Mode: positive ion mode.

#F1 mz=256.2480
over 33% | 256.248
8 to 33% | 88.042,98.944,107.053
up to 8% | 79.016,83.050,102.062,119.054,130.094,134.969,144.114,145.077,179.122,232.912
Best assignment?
Not annotated. It comes off at 418 s.

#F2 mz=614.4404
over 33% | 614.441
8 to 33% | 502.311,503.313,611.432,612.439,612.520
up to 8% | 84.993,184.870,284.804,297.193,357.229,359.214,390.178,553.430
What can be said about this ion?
No annotation. It comes off at 576 s.

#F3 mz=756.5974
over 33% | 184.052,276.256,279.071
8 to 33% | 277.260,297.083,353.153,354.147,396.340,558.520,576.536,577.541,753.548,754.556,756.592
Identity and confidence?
Tentative composition C43H82NO9+. This scan alone may not settle the call. It comes off at 595 s.

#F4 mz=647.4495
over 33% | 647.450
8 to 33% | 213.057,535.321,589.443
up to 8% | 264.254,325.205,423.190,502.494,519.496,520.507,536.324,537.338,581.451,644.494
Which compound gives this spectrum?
No confident match or formula. It comes off at 605 s.

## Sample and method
Species: Sarcophyton glaucum
Instrument: maXis
Study design: Crude extracts of Sarcophyton soft corals collected around Palau were profiled by LC-MS/MS to explore cembranoid diterpene chemistry. Samples cover two species and genetic clades from several reef sites, alongside reference cembranoid standards and blanks.
Sample: strain: S. glaucum clade F; setting: Short Drop-Off, outer slope; method: C18 reverse phase, ESI positive, maXis; latitude and longitude as deposited: 7.26 N, 134.52 E; extract: dichloromethane-methanol (1:1); material: soft coral crude extract
Project: Sarcophyton coral samples from Palau
